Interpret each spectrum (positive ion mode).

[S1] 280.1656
[84.081,12] "C5H10N+ loss of C9H12N2O3"
[91.052,14]
[104.056,9]
[117.059,11]
[118.061,11] "C3H8N3O2+ loss of C11H14O"
[126.062,11]
[130.065,38] "C9H8N+ loss of C5H14N2O3"
[132.082,31]
[133.077,11]
[136.075,20] "C8H10NO+ loss of C6H12N2O2"
[146.064,9]
[149.045,13]
[150.056,15] "C8H8NO2+ loss of C6H14N2O"
[158.059,12]
[164.069,9]
[176.070,100] "C10H10NO2+ loss of C4H12N2O"
[177.072,11]
[219.057,10]
Assignment: Best ion formula, uncertain: C14H22N3O3+. Observed at 0.6 min.

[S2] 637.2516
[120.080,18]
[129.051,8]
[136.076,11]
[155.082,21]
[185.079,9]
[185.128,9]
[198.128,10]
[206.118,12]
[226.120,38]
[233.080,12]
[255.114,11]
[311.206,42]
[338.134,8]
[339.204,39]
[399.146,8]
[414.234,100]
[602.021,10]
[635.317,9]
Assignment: By mass alone: 155.082 C7H11N2O2+, 136.076 C8H10NO+. Observed at 3.2 min.

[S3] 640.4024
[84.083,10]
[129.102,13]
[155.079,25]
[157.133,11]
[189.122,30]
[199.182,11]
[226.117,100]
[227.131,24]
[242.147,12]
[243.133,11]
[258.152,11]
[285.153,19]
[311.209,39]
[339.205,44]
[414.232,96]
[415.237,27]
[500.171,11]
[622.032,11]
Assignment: By mass alone: 157.133 C8H17N2O+, 129.102 C6H13N2O+. Observed at 3.3 min.

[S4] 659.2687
[115.089,6]
[129.101,6] "C6H13N2O+"
[163.059,11]
[227.098,8] "C5H15N4O6+"
[309.118,10]
[315.119,6]
[329.150,7]
[333.122,8]
[335.137,21]
[336.131,7] "C17H19N3NaO3+"
[431.211,6]
[474.203,25]
[475.215,12] "C21H32N4NaO7+ loss of C12H8O2"
[476.217,7]
[615.276,100] "C32H40N4NaO7+ loss of CO2"
[616.282,48]
[617.287,10]
[657.369,43]
Assignment: Likely formula C33H40N4O9 ([M+Na]+, ion C33H40N4NaO9+). This ion alone may not settle the call. Observed at 3.5 min.

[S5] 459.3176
[101.071,11] "C4H9N2O+"
[120.080,4] "C8H10N+"
[129.102,4]
[142.124,9]
[156.076,3]
[169.137,3]
[179.094,3]
[185.134,6]
[187.144,100] "C9H19N2O2+"
[188.153,4]
[193.098,3]
[215.137,15]
[216.138,3]
[218.156,3]
[227.176,4]
[245.186,18] "C12H25N2O3+"
[246.190,4]
[297.125,3]
Assignment: Likely formula C22H42N4O6 ([M+H]+, ion C22H43N4O6+). Observed at 4.0 min.

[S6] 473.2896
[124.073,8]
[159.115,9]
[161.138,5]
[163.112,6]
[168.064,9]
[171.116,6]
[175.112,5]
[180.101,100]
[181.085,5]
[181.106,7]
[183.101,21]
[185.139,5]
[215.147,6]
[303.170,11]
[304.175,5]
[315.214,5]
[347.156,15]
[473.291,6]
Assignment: By mass alone: 171.116 C13H15+, 163.112 C11H15O+. Observed at 4.1 min.

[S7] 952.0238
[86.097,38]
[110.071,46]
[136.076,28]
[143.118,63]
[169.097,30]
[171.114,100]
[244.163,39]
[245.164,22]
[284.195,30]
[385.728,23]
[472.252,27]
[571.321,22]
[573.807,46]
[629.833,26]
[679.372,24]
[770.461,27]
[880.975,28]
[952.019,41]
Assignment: By mass alone: 169.097 C8H13N2O2+, 143.118 C7H15N2O+, 136.076 C8H10NO+, 86.097 C5H12N+. Observed at 4.9 min.

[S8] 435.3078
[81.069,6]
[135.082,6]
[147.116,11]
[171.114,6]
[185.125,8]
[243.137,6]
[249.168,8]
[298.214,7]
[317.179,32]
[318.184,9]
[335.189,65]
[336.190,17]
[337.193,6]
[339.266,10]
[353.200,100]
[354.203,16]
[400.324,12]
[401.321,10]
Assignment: By mass alone: 147.116 C11H15+, 81.069 C6H9+. Observed at 5.4 min.

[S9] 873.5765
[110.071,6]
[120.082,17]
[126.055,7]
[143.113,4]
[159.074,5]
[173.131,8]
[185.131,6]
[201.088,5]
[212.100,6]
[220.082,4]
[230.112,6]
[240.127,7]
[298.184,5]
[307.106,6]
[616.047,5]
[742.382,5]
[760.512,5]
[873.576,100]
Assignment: By mass alone: 126.055 C6H8NO2+, 110.071 C5H8N3+. Observed at 5.9 min.

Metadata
Organism: Mus musculus
Acquired on: impact
Sample metadata: material: caecum tissue; extract: methanol-water (1:1); health: healthy; method: C18 RP-UHPLC, Bruker Maxis Impact, positive ESI
Project: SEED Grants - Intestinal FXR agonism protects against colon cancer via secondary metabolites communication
Tags: SEED Grants, Mouse, GNPS, Metabolomics
Repository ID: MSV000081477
